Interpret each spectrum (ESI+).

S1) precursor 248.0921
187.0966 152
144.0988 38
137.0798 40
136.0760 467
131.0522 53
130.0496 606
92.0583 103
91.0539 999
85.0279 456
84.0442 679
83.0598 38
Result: [M+H-H2O]+ of C13H15NO5; a weak lead is N-Phenylacetylglutamic acid, O=C(O)CCC(NC(=O)Cc1ccccc1)C(=O)O or something close to it. Likely class: Carboxylic acids and derivatives. (p = 0.61). tR 2.1 min.
Peaks: m/z 136.0760 C8H10NO+ | m/z 130.0496 C5H8NO3+ | m/z 91.0539 C7H7+ | m/z 85.0279 C4H5O2+ | m/z 84.0442 C4H6NO+
Ranked candidates for C13H15NO5 [M+H-H2O]+: N-Phenylacetylglutamic acid, O=C(O)CCC(NC(=O)Cc1ccccc1)C(=O)O: 0.43 | other: 0.57

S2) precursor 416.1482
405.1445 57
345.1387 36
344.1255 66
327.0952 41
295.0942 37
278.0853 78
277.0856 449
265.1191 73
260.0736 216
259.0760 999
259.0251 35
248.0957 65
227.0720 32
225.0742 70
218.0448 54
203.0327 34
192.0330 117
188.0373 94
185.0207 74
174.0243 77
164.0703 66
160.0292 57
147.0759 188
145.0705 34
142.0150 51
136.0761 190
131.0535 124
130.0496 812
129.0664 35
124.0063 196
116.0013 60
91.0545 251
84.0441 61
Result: Fragments with one fitting formula: 136.0761 C8H10NO+, 130.0496 C5H8NO3+, 91.0545 C7H7+, 84.0441 C4H6NO+. Candidate ion formulas, none certain: C17H26N3O7S+ 0.15. tR 2.1 min.

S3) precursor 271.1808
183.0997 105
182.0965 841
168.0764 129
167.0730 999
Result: Likely Doxylamine, CN(C)CCOC(C)(c1ccccc1)c1ccccn1 (C17H22N2O, [M+H]+). Likely class: Benzene and substituted derivatives. (p = 0.79). tR 2.4 min.
Peaks: m/z 182.0965 C13H12N+ (piece *C(C)(c1ccccc1)c1ccccn1) | m/z 167.0730 C12H9N+•
Ranked candidates for C17H22N2O [M+H]+: Doxylamine, CN(C)CCOC(C)(c1ccccc1)c1ccccn1: 0.79 | other: 0.21

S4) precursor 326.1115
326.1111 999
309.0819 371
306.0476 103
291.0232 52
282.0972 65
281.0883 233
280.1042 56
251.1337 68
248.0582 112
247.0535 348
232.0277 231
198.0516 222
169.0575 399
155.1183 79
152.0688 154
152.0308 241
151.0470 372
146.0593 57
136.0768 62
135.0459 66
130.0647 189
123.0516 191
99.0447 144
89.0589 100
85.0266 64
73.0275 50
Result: Likely indol-3-ylacetylglutamine, NC(=O)CCC(NC(=O)Cc1c[nH]c2ccccc12)C(=O)O (C15H17N3O4, [M+Na]+). Likely class: Carboxylic acids and derivatives. (p = 0.72). tR 2.7 min.
Peaks: m/z 326.1111 C15H17N3NaO4+ (precursor) | m/z 309.0819 C15H14N2NaO4+ | m/z 282.0972 C14H15N2NaO3+• | m/z 281.0883 C14H14N2NaO3+ | m/z 280.1042 C14H15N3NaO2+ | m/z 169.0575 C5H10N2NaO3+ | m/z 152.0688 C6H11NNaO2+ | m/z 152.0308 C5H7NNaO3+ | m/z 151.0470 C5H8N2NaO2+ | m/z 146.0593 C9H8NO+ | m/z 130.0647 C9H8N+ indolylmethyl (quinolinium) | m/z 123.0516 C4H8N2NaO+ | m/z 99.0447 C5H7O2+ | m/z 85.0266 C2H6NaO2+ | m/z 73.0275 C3H5O2+
Ranked candidates for C15H17N3O4 [M+Na]+: indol-3-ylacetylglutamine, NC(=O)CCC(NC(=O)Cc1c[nH]c2ccccc12)C(=O)O: 0.72 | NC(=O)CCC(NC(=O)Cc1cc2ccccc2[nH]1)C(=O)O: 0.04 | other: 0.24

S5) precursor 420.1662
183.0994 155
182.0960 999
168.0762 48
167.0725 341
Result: Tentative composition C21H26NO8+. A better scan would help confirm this. (p = 0.66). tR 2.7 min.
Peaks: m/z 182.0960 C13H12N+ | m/z 167.0725 C12H9N+•

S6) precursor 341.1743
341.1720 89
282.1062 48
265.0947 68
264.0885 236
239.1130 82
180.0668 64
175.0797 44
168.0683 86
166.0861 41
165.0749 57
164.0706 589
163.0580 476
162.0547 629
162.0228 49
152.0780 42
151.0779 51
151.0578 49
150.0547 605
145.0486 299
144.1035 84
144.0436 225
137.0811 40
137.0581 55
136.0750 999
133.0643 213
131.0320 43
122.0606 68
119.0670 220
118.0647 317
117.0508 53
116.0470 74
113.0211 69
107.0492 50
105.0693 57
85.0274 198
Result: Fragments with one fitting formula: 122.0606 C7H8NO+, 118.0647 C8H8N+, 105.0693 C8H9+. tR 2.8 min.

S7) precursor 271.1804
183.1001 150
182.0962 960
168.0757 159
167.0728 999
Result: Likely Doxylamine, CN(C)CCOC(C)(c1ccccc1)c1ccccn1 (C17H22N2O, [M+H]+). Likely class: Benzene and substituted derivatives. (p = 0.79). tR 2.9 min.
Peaks: m/z 182.0962 C13H12N+ (piece *C(C)(c1ccccc1)c1ccccn1) | m/z 167.0728 C12H9N+•
Ranked candidates for C17H22N2O [M+H]+: Doxylamine, CN(C)CCOC(C)(c1ccccc1)c1ccccn1: 0.79 | other: 0.21

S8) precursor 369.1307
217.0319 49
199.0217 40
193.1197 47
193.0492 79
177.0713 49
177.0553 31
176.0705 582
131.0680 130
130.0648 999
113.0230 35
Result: C16H21N2O8+; most likely C16H17NO8 as [M+NH4]+. No structure assigned. A better scan would help confirm this. (p = 0.92). tR 3.0 min.
Peaks: m/z 193.0492 C10H9O4+ | m/z 176.0705 C10H10NO2+ | m/z 130.0648 C9H8N+
Ranked candidates for C16H17NO8 [M+NH4]+: O=C(O)Cc1cn(C2OC(C(=O)O)C(O)C(O)C2O)c2ccccc12 (in silico): 0.12 | Indolylacetylglucuronide, O=C(Cc1c[nH]c2ccccc12)OC1OC(C(=O)O)C(O)C(O)C1O: 0.05 | other: 0.83

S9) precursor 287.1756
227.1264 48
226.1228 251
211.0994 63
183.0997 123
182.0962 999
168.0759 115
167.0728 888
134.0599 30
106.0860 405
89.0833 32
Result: Likely CC(OCC[N+](C)(C)[O-])(c1ccccc1)c1ccccn1 (C17H22N2O2, [M+H]+). Likely class: Benzene and substituted derivatives. (p = 0.72). tR 3.0 min.
Peaks: m/z 226.1228 C15H16NO+ (piece *CCOC(C)(c1ccccc1)c1ccccn1) | m/z 182.0962 C13H12N+ (piece *C(C)(c1ccccc1)c1ccccn1) | m/z 167.0728 C12H9N+• | m/z 106.0860 C4H12NO2+ (piece *OCC[N+](C)(C)[O-])
Ranked candidates for C17H22N2O2 [M+H]+: CC(OCC[N+](C)(C)[O-])(c1ccccc1)c1ccccn1: 0.72 | other: 0.28

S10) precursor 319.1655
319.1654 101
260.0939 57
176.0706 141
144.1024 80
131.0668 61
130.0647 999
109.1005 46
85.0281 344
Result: Tentatively C[N+](C)(C)CC(CC(=O)[O-])OC(=O)Cc1c[nH]c2ccccc12 (C17H22N2O4, [M+H]+). Likely class: Indoles and derivatives. (p = 0.64). tR 3.0 min.
Peaks: m/z 319.1654 C17H23N2O4+ (precursor) | m/z 176.0706 C10H10NO2+ | m/z 144.1024 C7H14NO2+ | m/z 130.0647 C9H8N+ | m/z 109.1005 C8H13+ | m/z 85.0281 C4H5O2+
Ranked candidates for C17H22N2O4 [M+H]+: C[N+](C)(C)CC(CC(=O)[O-])OC(=O)Cc1c[nH]c2ccccc12: 0.64 | other: 0.36

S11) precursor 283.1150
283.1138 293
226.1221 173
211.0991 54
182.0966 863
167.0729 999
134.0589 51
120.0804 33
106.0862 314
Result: The ion is C12H20NaO6+. This ion alone may not settle the call. Much of the strong signal is not assigned to this ion. tR 3.0 min.

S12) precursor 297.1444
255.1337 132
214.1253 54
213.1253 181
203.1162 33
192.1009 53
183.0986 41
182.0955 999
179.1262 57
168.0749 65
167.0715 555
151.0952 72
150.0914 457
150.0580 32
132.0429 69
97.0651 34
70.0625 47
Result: C14H21N2O5+; most likely C14H20N2O5 as [M+H]+. No structure assigned. Likely class: Carboxylic acids and derivatives. A better scan would help confirm this. (p = 0.92). tR 3.1 min.
Peaks: m/z 255.1337 C12H19N2O4+ | m/z 192.1009 C11H14NO2+ | m/z 182.0955 C13H12N+ | m/z 167.0715 C12H9N+• | m/z 150.0914 C9H12NO+ | m/z 132.0429 C8H6NO+
Ranked candidates for C14H20N2O5 [M+H]+: CC(=O)NC(CCCCn1cccc1C(=O)CO)C(=O)O (in silico): 0.10 | CC(=O)NC(CCCCn1c(C=O)ccc1CO)C(=O)O (in silico): 0.03 | other: 0.87

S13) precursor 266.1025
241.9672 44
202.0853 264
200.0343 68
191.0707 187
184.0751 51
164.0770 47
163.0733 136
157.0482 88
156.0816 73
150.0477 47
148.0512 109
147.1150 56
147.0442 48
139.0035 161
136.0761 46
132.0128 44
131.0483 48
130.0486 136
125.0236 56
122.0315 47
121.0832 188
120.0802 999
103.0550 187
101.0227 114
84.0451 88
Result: Likely N-succinyl-phenylalanine, O=C(O)CCC(=O)NC(Cc1ccccc1)C(=O)O (C13H15NO5, [M+H]+). Likely class: Carboxylic acids and derivatives. (p = 0.72). tR 3.2 min.
Peaks: m/z 202.0853 C12H12NO2+ | m/z 200.0343 C11H6NO3+ | m/z 191.0707 C11H11O3+ | m/z 184.0751 C12H10NO+ | m/z 157.0482 C7H9O4+ | m/z 148.0512 C9H8O2+• | m/z 147.0442 C9H7O2+ | m/z 136.0761 C8H10NO+ | m/z 131.0483 C9H7O+ | m/z 130.0486 C5H8NO3+ | m/z 125.0236 C6H5O3+ | m/z 120.0802 C8H10N+ phenylalanine immonium | m/z 103.0550 C8H7+ | m/z 101.0227 C4H5O3+ (piece *C(=O)CCC(=O)O) | m/z 84.0451 C4H6NO+
Ranked candidates for C13H15NO5 [M+H]+: N-succinyl-phenylalanine, O=C(O)CCC(=O)NC(Cc1ccccc1)C(=O)O: 0.72 | other: 0.28

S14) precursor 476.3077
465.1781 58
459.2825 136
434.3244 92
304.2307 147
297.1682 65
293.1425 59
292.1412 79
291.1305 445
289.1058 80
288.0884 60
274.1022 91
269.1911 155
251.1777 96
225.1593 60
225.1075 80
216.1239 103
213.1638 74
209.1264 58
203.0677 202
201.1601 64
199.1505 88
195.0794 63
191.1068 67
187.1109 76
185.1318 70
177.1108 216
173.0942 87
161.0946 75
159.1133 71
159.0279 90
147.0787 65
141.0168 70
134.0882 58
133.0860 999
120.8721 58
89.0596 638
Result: Likely decaethylene glycol, OCCOCCOCCOCCOCCOCCOCCOCCOCCOCCO (C20H42O11, [M+NH4]+). A better scan would help confirm this. (p = 0.73). tR 3.3 min.
Peaks: m/z 251.1777 C19H23+ | m/z 216.1239 C10H18NO4+ | m/z 213.1638 C16H21+ | m/z 195.0794 C14H11O+ | m/z 191.1068 C12H15O2+ | m/z 187.1109 C13H15O+ | m/z 185.1318 C14H17+ | m/z 177.1108 C8H17O4+ (piece *CCOCCOCCOCCO) | m/z 161.0946 C11H13O+ | m/z 159.0279 C6H7O5+ | m/z 141.0168 C6H5O4+ | m/z 133.0860 C6H13O3+ (piece *CCOCCOCCO) | m/z 89.0596 C4H9O2+ (piece *CCOCCO)
Ranked candidates for C20H42O11 [M+NH4]+: decaethylene glycol, OCCOCCOCCOCCOCCOCCOCCOCCOCCOCCO: 0.73 | other: 0.27

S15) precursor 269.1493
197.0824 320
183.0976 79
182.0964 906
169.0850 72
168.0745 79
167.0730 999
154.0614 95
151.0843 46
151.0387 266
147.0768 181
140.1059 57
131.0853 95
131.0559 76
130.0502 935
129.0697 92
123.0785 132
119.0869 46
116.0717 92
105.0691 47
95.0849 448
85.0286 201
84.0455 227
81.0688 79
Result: C13H21N2O4+; most likely C13H20N2O4 as [M+H]+. No structure assigned. Likely class: Carboxylic acids and derivatives. (p = 0.83). tR 3.5 min.
Peaks: m/z 197.0824 C13H11NO+• | m/z 169.0850 C9H13O3+ | m/z 167.0730 C12H9N+• | m/z 151.0387 C8H7O3+ | m/z 147.0768 C5H11N2O3+ | m/z 140.1059 C8H14NO+ | m/z 131.0853 C10H11+ | m/z 130.0502 C5H8NO3+ | m/z 129.0697 C10H9+ | m/z 105.0691 C8H9+ | m/z 95.0849 C7H11+ | m/z 85.0286 C4H5O2+ | m/z 81.0688 C6H9+

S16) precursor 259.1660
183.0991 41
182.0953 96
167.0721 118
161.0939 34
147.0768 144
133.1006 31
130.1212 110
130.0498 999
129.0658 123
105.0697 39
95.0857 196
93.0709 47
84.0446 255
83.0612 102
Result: [M+H]+ of C12H22N2O4; a weak lead is 4-methylhexanoylglutamine, CCC(C)CCC(=O)NC(CCC(N)=O)C(=O)O or something close to it. Likely class: Carboxylic acids and derivatives. (p = 0.52). tR 3.6 min.
Peaks: m/z 147.0768 C5H11N2O3+ | m/z 130.1212 C7H16NO+ | m/z 130.0498 C5H8NO3+ | m/z 129.0658 C5H9N2O2+ | m/z 95.0857 C7H11+ | m/z 93.0709 C7H9+ | m/z 84.0446 C4H6NO+ | m/z 83.0612 C4H7N2+
Ranked candidates for C12H22N2O4 [M+H]+: Gln-C7:0, CCCCCCC(=O)NC(CCC(N)=O)C(=O)O: 0.30 | 4-methylhexanoylglutamine, CCC(C)CCC(=O)NC(CCC(N)=O)C(=O)O: 0.14 | CC(C)CCCC(=O)NC(CCC(N)=O)C(=O)O (in silico): 0.04 | other: 0.52

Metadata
Source: Homo sapiens
Acquired on: maXis
Study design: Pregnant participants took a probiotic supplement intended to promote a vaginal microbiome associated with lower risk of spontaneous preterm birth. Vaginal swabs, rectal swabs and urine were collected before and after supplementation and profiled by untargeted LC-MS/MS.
Treatment: after probiotic supplement
Clinical group: pregnant
Method: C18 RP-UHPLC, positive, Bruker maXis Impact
Material: urine
Dataset: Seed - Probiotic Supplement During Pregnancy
